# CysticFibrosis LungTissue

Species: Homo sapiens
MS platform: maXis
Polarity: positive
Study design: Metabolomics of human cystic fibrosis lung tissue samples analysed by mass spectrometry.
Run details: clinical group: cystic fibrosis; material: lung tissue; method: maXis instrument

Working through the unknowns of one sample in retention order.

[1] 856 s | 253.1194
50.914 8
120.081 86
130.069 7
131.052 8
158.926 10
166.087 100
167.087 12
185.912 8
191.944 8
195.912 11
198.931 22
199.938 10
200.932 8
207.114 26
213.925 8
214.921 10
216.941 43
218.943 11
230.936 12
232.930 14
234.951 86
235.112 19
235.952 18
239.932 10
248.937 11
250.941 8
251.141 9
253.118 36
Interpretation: Tentative composition C12H17N2O4+.

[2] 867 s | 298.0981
136.061 100 C5H6N5+
137.067 9
140.919 5
158.927 11
163.049 4
175.041 6
180.977 4
194.910 7
212.919 12
213.909 4
214.919 7
214.973 5
230.930 4
231.925 6
232.928 4
232.983 6
236.126 4
239.934 4
242.907 4
248.942 6
249.147 4
250.937 4
261.909 4
270.913 4
272.208 3
276.066 3
276.934 5
298.095 10 precursor
Interpretation: Tentative composition C11H16N5O3S+. This scan alone may not settle the call. (p = 0.68).
Structure candidates for C11H15N5O3S [M+H]+, most likely first: 5'-methylthioadenosine, CSCC1OC(n2cnc3c(N)ncnc32)C(O)C1O, p=35%; CSC1C(O)C(CO)OC1n1cnc2c(N)ncnc21, p=6%; not listed, p=59%

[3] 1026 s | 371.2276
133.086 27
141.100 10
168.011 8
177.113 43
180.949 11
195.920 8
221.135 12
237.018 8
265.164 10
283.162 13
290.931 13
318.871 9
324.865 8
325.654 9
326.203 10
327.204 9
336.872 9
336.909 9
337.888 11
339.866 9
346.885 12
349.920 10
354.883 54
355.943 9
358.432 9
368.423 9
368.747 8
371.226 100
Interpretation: Tentative composition C16H35O9+.

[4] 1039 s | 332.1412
176.075 3
184.068 3
187.063 2
189.048 5 C10H6FN2O+
189.084 4 C11H10FN2+
191.061 4 C10H8FN2O+
202.059 4
203.063 10
204.070 22
205.077 13
217.079 5
219.096 2
227.103 2
229.076 3
231.058 18 C12H8FN2O2+
231.093 14
232.058 4
232.097 3
245.110 68
246.113 7
268.145 4
286.137 3 C16H17FN3O+
288.152 31 C16H19FN3O+
289.155 5
294.125 2
314.133 18 C17H17FN3O2+
315.135 7
332.142 100 precursor
Interpretation: Ion C17H19FN3O3+, likely [M+H]+ of C17H18FN3O3; structure open. (p = 0.80)

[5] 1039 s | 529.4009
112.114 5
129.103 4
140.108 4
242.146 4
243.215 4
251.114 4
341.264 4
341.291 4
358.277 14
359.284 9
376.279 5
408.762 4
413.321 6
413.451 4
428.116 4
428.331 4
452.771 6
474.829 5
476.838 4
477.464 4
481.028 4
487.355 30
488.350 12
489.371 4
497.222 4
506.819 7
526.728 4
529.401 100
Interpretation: [M]+ of C32H53N2O4; best candidate, uncertain: Rocuronium, C=CC[N+]1(C2CC3C4CCC5CC(O)C(N6CCOCC6)CC5(C)C4CCC3(C)C2OC(C)=O)CCCC1.

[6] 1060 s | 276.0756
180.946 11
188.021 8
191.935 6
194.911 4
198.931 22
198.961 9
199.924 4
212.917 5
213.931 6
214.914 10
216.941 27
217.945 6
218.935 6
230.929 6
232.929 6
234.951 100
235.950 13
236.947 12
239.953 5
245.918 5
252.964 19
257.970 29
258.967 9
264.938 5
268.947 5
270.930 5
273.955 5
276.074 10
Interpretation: Reads as metal adduct ion. This scan alone may not settle the call. (p = 0.63)

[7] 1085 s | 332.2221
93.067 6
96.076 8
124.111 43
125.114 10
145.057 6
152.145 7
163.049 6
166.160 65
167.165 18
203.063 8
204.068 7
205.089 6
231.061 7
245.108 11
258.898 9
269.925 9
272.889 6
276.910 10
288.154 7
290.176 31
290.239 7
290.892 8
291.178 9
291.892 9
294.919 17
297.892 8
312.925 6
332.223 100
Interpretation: Composition C20H30NO3+; not identified further.

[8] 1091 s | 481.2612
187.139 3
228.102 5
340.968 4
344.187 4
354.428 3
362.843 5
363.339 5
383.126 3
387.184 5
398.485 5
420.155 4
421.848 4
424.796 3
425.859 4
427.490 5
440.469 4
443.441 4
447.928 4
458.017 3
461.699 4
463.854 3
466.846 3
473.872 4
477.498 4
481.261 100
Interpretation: Composition C20H42NaO11+; not identified further. This ion alone may not settle the call.

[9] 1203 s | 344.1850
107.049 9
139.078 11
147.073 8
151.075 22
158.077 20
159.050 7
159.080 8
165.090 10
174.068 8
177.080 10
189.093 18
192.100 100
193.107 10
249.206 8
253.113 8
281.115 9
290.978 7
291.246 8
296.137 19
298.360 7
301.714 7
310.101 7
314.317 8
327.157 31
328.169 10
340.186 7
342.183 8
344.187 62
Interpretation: Composition C20H26NO4+; not identified further. Some main peaks are unassigned, so the spectrum may be mixed.

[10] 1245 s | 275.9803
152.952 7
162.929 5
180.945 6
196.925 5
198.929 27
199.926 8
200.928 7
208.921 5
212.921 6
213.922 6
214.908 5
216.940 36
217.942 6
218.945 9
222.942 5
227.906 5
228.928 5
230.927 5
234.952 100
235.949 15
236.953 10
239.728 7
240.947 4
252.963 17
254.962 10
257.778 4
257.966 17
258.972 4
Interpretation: Reads as inorganic or metal-containing ion. (p = 0.80)

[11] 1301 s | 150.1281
116.933 12
120.080 11 C8H10N+
121.084 10
122.100 7
130.008 5
132.079 6
133.985 13
134.099 14
134.940 16
135.104 100
136.109 15
148.114 6
150.128 98 precursor
Interpretation: Tentative composition C10H16N+. This scan alone may not settle the call. (p = 0.70)

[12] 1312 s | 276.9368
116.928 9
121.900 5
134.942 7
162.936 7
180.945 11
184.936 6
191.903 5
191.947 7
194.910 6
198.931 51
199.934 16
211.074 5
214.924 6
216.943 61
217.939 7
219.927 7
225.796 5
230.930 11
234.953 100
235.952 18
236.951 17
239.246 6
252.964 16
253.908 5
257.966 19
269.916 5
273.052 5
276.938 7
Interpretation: Reads as inorganic or metal-containing ion. (p = 0.80)

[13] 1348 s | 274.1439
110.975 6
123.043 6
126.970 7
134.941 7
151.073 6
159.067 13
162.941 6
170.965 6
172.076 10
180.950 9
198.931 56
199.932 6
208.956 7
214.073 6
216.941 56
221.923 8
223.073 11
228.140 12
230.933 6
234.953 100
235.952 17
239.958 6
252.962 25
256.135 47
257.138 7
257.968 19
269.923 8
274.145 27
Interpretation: Tentative composition C16H20NO3+. Some main peaks are unassigned, so the spectrum may be mixed.

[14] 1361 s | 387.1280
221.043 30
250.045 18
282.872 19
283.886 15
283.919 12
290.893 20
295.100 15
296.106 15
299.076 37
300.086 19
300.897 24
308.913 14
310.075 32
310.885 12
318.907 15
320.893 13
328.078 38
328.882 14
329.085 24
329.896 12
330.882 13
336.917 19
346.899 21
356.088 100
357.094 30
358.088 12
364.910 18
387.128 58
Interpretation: [M+H]+ of C22H18N4OS: Axitinib, CNC(=O)c1ccccc1Sc1ccc2c(C=Cc3ccccn3)[nH]nc2c1.

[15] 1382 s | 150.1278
68.971 5
107.074 4
110.005 4
110.973 5
116.933 11
120.082 19 C8H10N+
124.980 6
128.981 9
130.065 6
132.083 5
134.097 14 C9H12N+
134.942 13
135.104 100
136.109 7
142.977 5
148.021 4
150.127 58 precursor
Interpretation: Composition C10H16N+; not identified further. This scan alone may not settle the call. (p = 0.92)

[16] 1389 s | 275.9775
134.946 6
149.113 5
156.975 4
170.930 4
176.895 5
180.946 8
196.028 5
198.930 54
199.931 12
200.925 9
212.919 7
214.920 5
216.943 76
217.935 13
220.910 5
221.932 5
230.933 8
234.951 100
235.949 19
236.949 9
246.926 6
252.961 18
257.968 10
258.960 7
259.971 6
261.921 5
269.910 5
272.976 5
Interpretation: Reads as inorganic or metal-containing ion. (p = 0.80)

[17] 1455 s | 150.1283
106.957 5
110.978 4
116.931 6
119.076 5
120.081 12 C8H10N+
121.088 4
130.006 6
134.095 13 C9H12N+
134.943 10
135.104 100
136.108 12
150.127 77 precursor
Interpretation: Tentative composition C10H16N+. (p = 0.90)

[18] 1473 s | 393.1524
121.103 9 C9H13+
135.062 5
138.972 7
179.105 7
181.013 14
191.943 6
199.021 70 C6H8NaO6+
201.949 5
216.943 5
217.120 30 C12H18NaO2+
218.115 11
251.097 5
275.077 8
314.844 7
327.878 8
328.893 7
332.857 7
336.867 6
345.331 6
357.868 8
359.881 5
360.883 7
368.872 7
370.867 7
372.882 6
374.851 5
377.902 7
393.150 100 precursor
Interpretation: Tentative composition C18H26NaO8+. (p = 0.54)

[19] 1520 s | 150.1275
95.075 8
116.931 19
120.080 22 C8H10N+
121.090 6
122.089 6
133.982 7
134.096 23 C9H12N+
134.944 14
135.104 100
136.105 5
148.105 5
150.127 72 precursor
Interpretation: Tentative composition C10H16N+. (p = 0.90)
